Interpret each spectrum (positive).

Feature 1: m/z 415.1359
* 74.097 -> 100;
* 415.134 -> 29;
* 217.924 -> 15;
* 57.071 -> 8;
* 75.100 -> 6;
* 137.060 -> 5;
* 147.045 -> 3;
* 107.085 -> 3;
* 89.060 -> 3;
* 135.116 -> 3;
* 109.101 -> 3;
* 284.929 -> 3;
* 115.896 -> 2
Tentative composition C20H24NaO8+. Another ion of the same compound would help confirm this. Much of the strong signal is not assigned to this ion. Elutes at 153 s.

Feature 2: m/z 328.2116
* 74.097 -> 100;
* 147.044 -> 16 "C9H7O2+ (C8H23NO3 lost)";
* 57.071 -> 8 "C4H9+";
* 137.060 -> 5 "C8H9O2+ (C9H21NO3 lost)";
* 75.100 -> 4;
* 263.001 -> 4;
* 187.112 -> 4;
* 219.279 -> 3;
* 147.080 -> 3;
* 107.085 -> 3;
* 148.047 -> 3;
* 244.992 -> 2;
* 185.095 -> 2;
* 219.253 -> 2;
* 163.075 -> 2;
* 135.080 -> 2;
* 255.173 -> 2;
* 81.070 -> 2
Tentative composition C17H30NO5+. Elutes at 155 s.

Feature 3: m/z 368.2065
* 74.097 -> 100 "C4H12N+";
* 350.196 -> 48 "C19H28NO5+ (H2O lost)";
* 368.209 -> 13 "C19H30NO6+ (precursor)";
* 308.185 -> 12;
* 147.044 -> 12 "C9H7O2+";
* 57.071 -> 10 "C4H9+";
* 351.201 -> 10;
* 80.050 -> 8 "C5H6N+";
* 91.058 -> 6;
* 248.163 -> 5;
* 202.159 -> 5 "C14H20N+ (C5H10O6 lost)";
* 137.060 -> 4 "C8H9O2+";
* 75.100 -> 3;
* 309.189 -> 3;
* 73.048 -> 3;
* 121.101 -> 3;
* 245.152 -> 3;
* 196.097 -> 3;
* 123.044 -> 3;
* 109.065 -> 2;
* 163.075 -> 2;
* 285.008 -> 2
Likely formula C19H29NO6 ([M+H]+, ion C19H30NO6+). Elutes at 156 s.

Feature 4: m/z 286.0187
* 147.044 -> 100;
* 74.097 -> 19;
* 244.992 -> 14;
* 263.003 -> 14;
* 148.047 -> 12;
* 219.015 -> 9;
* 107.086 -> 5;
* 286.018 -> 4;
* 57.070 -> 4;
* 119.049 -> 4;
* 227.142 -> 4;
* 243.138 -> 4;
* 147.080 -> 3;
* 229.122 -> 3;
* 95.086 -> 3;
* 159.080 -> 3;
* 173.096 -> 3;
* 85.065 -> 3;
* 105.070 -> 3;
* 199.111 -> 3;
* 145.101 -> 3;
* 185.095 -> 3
Ranked ion formulas (unconfirmed): C10H8NO9+, score 0.14. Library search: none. Elutes at 157 s.

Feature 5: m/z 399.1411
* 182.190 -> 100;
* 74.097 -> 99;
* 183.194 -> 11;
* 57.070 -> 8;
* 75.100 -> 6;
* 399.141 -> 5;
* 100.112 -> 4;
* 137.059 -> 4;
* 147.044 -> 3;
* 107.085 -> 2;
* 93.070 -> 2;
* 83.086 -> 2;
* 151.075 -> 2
Tentative composition C20H24NaO7+. Another ion of the same compound would help confirm this. Much of the strong signal is not assigned to this ion. Elutes at 158 s.

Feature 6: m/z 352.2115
* 352.212 -> 100 "C19H30NO5+ (precursor)";
* 74.097 -> 66 "C4H12N+";
* 60.045 -> 21 "C2H6NO+";
* 57.070 -> 6 "C4H9+";
* 229.159 -> 6 "C16H21O+ (C3H9NO4 lost)";
* 201.163 -> 4 "C15H21+ (C4H9NO5 lost)";
* 211.148 -> 4 "C16H19+ (C3H11NO5 lost)";
* 107.049 -> 4 "C7H7O+";
* 95.086 -> 3 "C7H11+";
* 137.060 -> 3 "C8H9O2+";
* 75.100 -> 3;
* 147.080 -> 3;
* 107.086 -> 3 "C8H11+";
* 145.100 -> 3;
* 285.011 -> 2;
* 109.101 -> 2;
* 133.101 -> 2;
* 159.117 -> 2;
* 173.096 -> 2;
* 93.070 -> 2;
* 121.101 -> 2;
* 73.047 -> 2
Tentative composition C19H30NO5+. Elutes at 161 s.

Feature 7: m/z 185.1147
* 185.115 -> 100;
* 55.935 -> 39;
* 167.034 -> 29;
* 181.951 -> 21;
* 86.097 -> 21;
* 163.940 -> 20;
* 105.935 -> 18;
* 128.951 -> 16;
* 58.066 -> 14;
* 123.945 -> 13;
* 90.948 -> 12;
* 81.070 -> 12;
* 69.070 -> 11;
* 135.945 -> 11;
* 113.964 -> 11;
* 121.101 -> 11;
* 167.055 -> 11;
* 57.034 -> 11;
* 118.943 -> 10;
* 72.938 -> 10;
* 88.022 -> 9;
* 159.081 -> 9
Reads as inorganic or metal-containing ion. This scan alone may not settle the call. Elutes at 162 s.

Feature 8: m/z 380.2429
* 74.097 -> 100;
* 380.245 -> 29 "C21H34NO5+ (precursor)";
* 57.071 -> 9 "C4H9+";
* 145.101 -> 7;
* 60.045 -> 6;
* 75.100 -> 6;
* 95.086 -> 5 "C7H11+";
* 122.055 -> 5;
* 93.071 -> 5 "C7H9+";
* 81.070 -> 5 "C6H9+";
* 147.080 -> 4;
* 107.086 -> 4 "C8H11+";
* 121.065 -> 4 "C8H9O+";
* 149.097 -> 4;
* 147.116 -> 4;
* 137.059 -> 4;
* 109.065 -> 3;
* 95.050 -> 3;
* 97.065 -> 3;
* 107.050 -> 3;
* 149.060 -> 3;
* 161.096 -> 3
Tentative composition C21H34NO5+. Elutes at 164 s.

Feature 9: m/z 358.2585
* 74.097 -> 100 "C4H12N+";
* 153.055 -> 15 "C8H9O3+";
* 137.060 -> 13 "C8H9O2+";
* 57.070 -> 10 "C4H9+";
* 219.102 -> 5;
* 189.091 -> 4 "C12H13O2+ (C7H23NO3 lost)";
* 75.100 -> 4;
* 85.065 -> 3;
* 283.169 -> 3;
* 201.091 -> 3;
* 175.075 -> 3;
* 191.070 -> 3;
* 279.123 -> 2;
* 342.206 -> 2;
* 145.065 -> 2;
* 119.085 -> 2;
* 138.063 -> 2;
* 109.065 -> 2
Tentative composition C19H36NO5+. Elutes at 166 s.

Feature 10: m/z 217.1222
* 194.944 -> 100;
* 189.091 -> 65 "C12H13O2+ (C2H4 lost)";
* 131.086 -> 65;
* 217.122 -> 61 "C14H17O2+ (precursor)";
* 174.104 -> 45 "C12H14O+•";
* 159.080 -> 44 "C11H11O+ (C3H6O lost)";
* 145.101 -> 40;
* 201.091 -> 40 "C13H13O2+ (CH4 lost)";
* 171.117 -> 37;
* 159.117 -> 37;
* 173.132 -> 36;
* 173.096 -> 34 "C12H13O+ (C2H4O lost)";
* 175.075 -> 33 "C11H11O2+ (C3H6 lost)";
* 105.070 -> 33 "C8H9+ (C6H8O2 lost)";
* 175.112 -> 29 "C12H15O+ (C2H2O lost)";
* 157.101 -> 28;
* 119.086 -> 27 "C9H11+ (C5H6O2 lost)";
* 174.068 -> 26 "C11H10O2+•";
* 107.086 -> 25 "C8H11+ (C6H6O2 lost)";
* 129.070 -> 24 "C10H9+ (C4H8O2 lost)";
* 161.096 -> 24 "C11H13O+ (C3H4O lost)";
* 189.127 -> 23 "C13H17O+ (CO lost)"
Ion formula C14H17O2+; adduct and structure open. Elutes at 171 s.

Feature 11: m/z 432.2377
* 74.097 -> 100 "C4H12N+";
* 57.071 -> 15 "C4H9+";
* 58.066 -> 7 "C3H8N+";
* 137.060 -> 7 "C8H9O2+";
* 100.076 -> 6 "C5H10NO+";
* 332.221 -> 6;
* 75.100 -> 5;
* 153.054 -> 5 "C8H9O3+";
* 85.102 -> 5 "C6H13+";
* 269.189 -> 5;
* 89.060 -> 4;
* 71.086 -> 3;
* 251.178 -> 3;
* 314.213 -> 3;
* 60.045 -> 3;
* 107.086 -> 3;
* 95.049 -> 3;
* 356.222 -> 3;
* 290.104 -> 2;
* 182.003 -> 2;
* 75.104 -> 2;
* 109.101 -> 2
Tentative composition C24H34NO6+. Elutes at 173 s.

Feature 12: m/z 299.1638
* 85.065 -> 100 "C5H9O+";
* 74.097 -> 80;
* 299.163 -> 29 "C19H23O3+ (precursor)";
* 145.101 -> 25;
* 107.086 -> 12 "C8H11+ (C11H12O3 lost)";
* 95.086 -> 11 "C7H11+";
* 241.122 -> 10 "C16H17O2+ (C3H6O lost)";
* 243.137 -> 10 "C16H19O2+ (C3H4O lost)";
* 121.101 -> 10;
* 81.071 -> 9 "C6H9+";
* 93.070 -> 9 "C7H9+";
* 225.128 -> 9 "C16H17O+ (C3H6O2 lost)";
* 133.101 -> 8;
* 147.116 -> 7;
* 119.086 -> 7 "C9H11+ (C10H12O3 lost)";
* 105.070 -> 7 "C8H9+ (C11H14O3 lost)";
* 135.080 -> 7 "C9H11O+ (C10H12O2 lost)";
* 131.085 -> 7;
* 161.096 -> 7 "C11H13O+ (C8H10O2 lost)";
* 197.132 -> 6 "C15H17+ (C4H6O3 lost)";
* 253.194 -> 6;
* 57.071 -> 6 "C4H9+"
Tentative composition C19H23O3+. Elutes at 174 s.

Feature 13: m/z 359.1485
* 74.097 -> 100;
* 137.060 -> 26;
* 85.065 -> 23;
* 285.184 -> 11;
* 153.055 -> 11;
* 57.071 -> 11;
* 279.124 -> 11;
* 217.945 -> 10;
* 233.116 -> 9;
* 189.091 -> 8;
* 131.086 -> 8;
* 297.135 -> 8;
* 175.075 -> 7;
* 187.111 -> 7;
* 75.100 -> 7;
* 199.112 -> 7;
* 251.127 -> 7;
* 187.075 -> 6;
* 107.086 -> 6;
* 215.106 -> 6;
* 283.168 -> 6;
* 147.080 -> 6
Likely formula C20H22O6 ([M+H]+, ion C20H23O6+). Much of the strong signal is not assigned to this ion. Elutes at 175 s.

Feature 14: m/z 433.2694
* 433.270 -> 100 "C24H37N2O5+ (precursor)";
* 74.097 -> 37 "C4H12N+";
* 58.066 -> 23 "C3H8N+";
* 100.076 -> 13 "C5H10NO+";
* 269.190 -> 8 "C19H25O+ (C5H12N2O4 lost)";
* 315.195 -> 7 "C20H27O3+ (C4H10N2O2 lost)";
* 147.080 -> 6;
* 332.220 -> 6;
* 241.194 -> 5;
* 297.185 -> 5 "C20H25O2+ (C4H12N2O3 lost)";
* 57.071 -> 5 "C4H9+";
* 287.200 -> 4 "C19H27O2+ (C5H10N2O3 lost)";
* 251.180 -> 4 "C19H23+ (C5H14N2O5 lost)";
* 333.207 -> 4 "C20H29O4+ (C4H8N2O lost)";
* 314.212 -> 3 "C20H28NO2+ (C4H9NO3 lost)";
* 356.224 -> 3;
* 109.101 -> 3 "C8H13+";
* 60.045 -> 3 "C2H6NO+";
* 119.086 -> 3 "C9H11+";
* 133.101 -> 3;
* 374.230 -> 2;
* 147.117 -> 2
Tentative composition C24H37N2O5+. Another ion of the same compound would help confirm this. Elutes at 175 s.

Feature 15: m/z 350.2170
* 74.097 -> 100;
* 57.071 -> 11 "C4H9+";
* 75.100 -> 5;
* 107.086 -> 4;
* 149.096 -> 4;
* 145.101 -> 3;
* 93.070 -> 3;
* 85.065 -> 3;
* 121.101 -> 3;
* 119.086 -> 3;
* 159.117 -> 3;
* 217.122 -> 3;
* 105.070 -> 3;
* 97.065 -> 3;
* 95.086 -> 3;
* 135.081 -> 3;
* 165.091 -> 3;
* 137.096 -> 3;
* 159.080 -> 3;
* 203.107 -> 3;
* 175.075 -> 3;
* 99.044 -> 2
Tentative composition C16H32NO7+. Elutes at 177 s.

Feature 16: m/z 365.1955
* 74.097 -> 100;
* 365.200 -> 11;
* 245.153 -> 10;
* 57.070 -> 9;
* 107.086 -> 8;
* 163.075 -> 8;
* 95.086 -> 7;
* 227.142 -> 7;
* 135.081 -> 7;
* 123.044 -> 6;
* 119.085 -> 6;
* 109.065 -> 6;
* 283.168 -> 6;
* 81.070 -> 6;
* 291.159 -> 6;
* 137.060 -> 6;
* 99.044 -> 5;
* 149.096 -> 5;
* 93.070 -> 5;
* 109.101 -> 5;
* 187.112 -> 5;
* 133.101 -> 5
Likely formula C20H28O6 ([M+H]+, ion C20H29O6+). Much of the strong signal is not assigned to this ion. Elutes at 180 s.

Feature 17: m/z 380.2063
* 74.097 -> 100 "C4H12N+";
* 380.206 -> 51 "C20H30NO6+ (precursor)";
* 350.196 -> 22 "C19H28NO5+ (CH2O lost)";
* 57.071 -> 10 "C4H9+";
* 80.050 -> 6 "C5H6N+";
* 308.185 -> 6;
* 107.085 -> 6 "C8H11+";
* 119.085 -> 5 "C9H11+";
* 60.045 -> 4 "C2H6NO+";
* 351.198 -> 4;
* 248.164 -> 4 "C15H22NO2+ (C5H8O4 lost)";
* 135.080 -> 4;
* 99.044 -> 4;
* 81.070 -> 4;
* 109.101 -> 4;
* 95.086 -> 4;
* 291.158 -> 3;
* 109.065 -> 3;
* 93.070 -> 3;
* 105.070 -> 3;
* 121.065 -> 3;
* 229.122 -> 3
Tentative composition C20H30NO6+. Elutes at 182 s.

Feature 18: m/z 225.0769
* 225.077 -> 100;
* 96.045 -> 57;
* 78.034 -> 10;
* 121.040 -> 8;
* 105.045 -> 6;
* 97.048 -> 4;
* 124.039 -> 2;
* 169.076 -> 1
Likely formula C12H8N4O ([M+H]+, ion C12H9N4O+). Elutes at 182 s.

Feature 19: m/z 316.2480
* 74.097 -> 100;
* 99.045 -> 14 "C5H7O2+";
* 107.086 -> 11 "C8H11+";
* 147.080 -> 11;
* 173.096 -> 11 "C12H13O+ (C5H21NO3 lost)";
* 161.096 -> 10 "C11H13O+ (C6H21NO3 lost)";
* 157.101 -> 10;
* 57.071 -> 10 "C4H9+";
* 109.065 -> 10 "C7H9O+";
* 271.168 -> 10;
* 133.101 -> 9;
* 185.095 -> 9;
* 81.070 -> 9 "C6H9+";
* 121.065 -> 9 "C8H9O+ (C9H25NO3 lost)";
* 95.086 -> 8 "C7H11+";
* 213.127 -> 8;
* 299.163 -> 8;
* 177.054 -> 8;
* 199.111 -> 8;
* 105.070 -> 8 "C8H9+";
* 135.080 -> 8 "C9H11O+ (C8H23NO3 lost)";
* 149.095 -> 8
Tentative composition C17H34NO4+. Elutes at 186 s.

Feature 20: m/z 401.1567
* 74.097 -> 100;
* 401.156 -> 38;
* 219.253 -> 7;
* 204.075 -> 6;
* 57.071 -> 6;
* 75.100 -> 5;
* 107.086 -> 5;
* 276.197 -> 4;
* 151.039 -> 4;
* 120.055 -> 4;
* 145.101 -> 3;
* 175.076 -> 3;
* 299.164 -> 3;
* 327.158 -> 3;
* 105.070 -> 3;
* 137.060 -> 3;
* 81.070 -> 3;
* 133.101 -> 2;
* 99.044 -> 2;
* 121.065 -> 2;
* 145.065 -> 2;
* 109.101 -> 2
Tentative composition C20H26NaO7+. Another ion of the same compound would help confirm this. Much of the strong signal is not assigned to this ion. Elutes at 186 s.

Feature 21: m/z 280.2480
* 74.097 -> 100;
* 263.127 -> 22;
* 217.121 -> 14;
* 99.045 -> 12 "C5H7O2+ (C9H27NO2 lost)";
* 235.131 -> 11;
* 119.086 -> 10 "C9H11+ (C5H23NO4 lost)";
* 107.086 -> 10 "C8H11+ (C6H23NO4 lost)";
* 57.071 -> 10 "C4H9+";
* 189.127 -> 8;
* 121.101 -> 8;
* 95.086 -> 8 "C7H11+ (C7H23NO4 lost)";
* 161.096 -> 8;
* 175.111 -> 8;
* 105.070 -> 8 "C8H9+ (C6H25NO4 lost)";
* 93.070 -> 7 "C7H9+ (C7H25NO4 lost)";
* 109.101 -> 7 "C8H13+ (C6H21NO4 lost)";
* 135.080 -> 7;
* 219.137 -> 6;
* 133.101 -> 6;
* 145.101 -> 6;
* 123.081 -> 6 "C8H11O+ (C6H23NO3 lost)";
* 101.060 -> 6 "C5H9O2+ (C9H25NO2 lost)"
Tentative composition C14H34NO4+. The call may need more than this one scan. Elutes at 187 s.

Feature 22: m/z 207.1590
* 89.060 -> 100 "C4H9O2+ (C6H14O2 lost)";
* 149.096 -> 67;
* 57.071 -> 40 "C4H9+ (C6H14O4 lost)";
* 107.086 -> 39 "C8H11+ (C2H12O4 lost)";
* 119.086 -> 38 "C9H11+ (CH12O4 lost)";
* 93.070 -> 37 "C7H9+ (C3H14O4 lost)";
* 99.044 -> 37 "C5H7O2+ (C5H16O2 lost)";
* 105.070 -> 37 "C8H9+ (C2H14O4 lost)";
* 184.969 -> 36;
* 121.101 -> 35;
* 109.065 -> 34 "C7H9O+ (C3H14O3 lost)";
* 133.101 -> 32;
* 163.112 -> 27;
* 147.117 -> 27;
* 123.080 -> 26 "C8H11O+ (C2H12O3 lost)";
* 189.127 -> 26;
* 147.080 -> 25;
* 95.086 -> 25 "C7H11+ (C3H12O4 lost)";
* 81.070 -> 23 "C6H9+ (C4H14O4 lost)";
* 161.096 -> 23;
* 55.055 -> 21 "C4H7+ (C6H16O4 lost)";
* 131.086 -> 20
Tentative composition C10H23O4+. Elutes at 187 s.
Ranked candidates for C10H22O4 [M+H]+: 25% Triethylene glycol monobutyl ether, CCCCOCCOCCOCCO | 75% other

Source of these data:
Source given for the study: environmental samples
Instrument: Q Exactive HF
Preparation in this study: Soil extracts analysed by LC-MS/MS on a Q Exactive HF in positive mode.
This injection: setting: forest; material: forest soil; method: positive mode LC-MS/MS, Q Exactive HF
Study: Tuebingen Forest Soil Meta-Metabolome
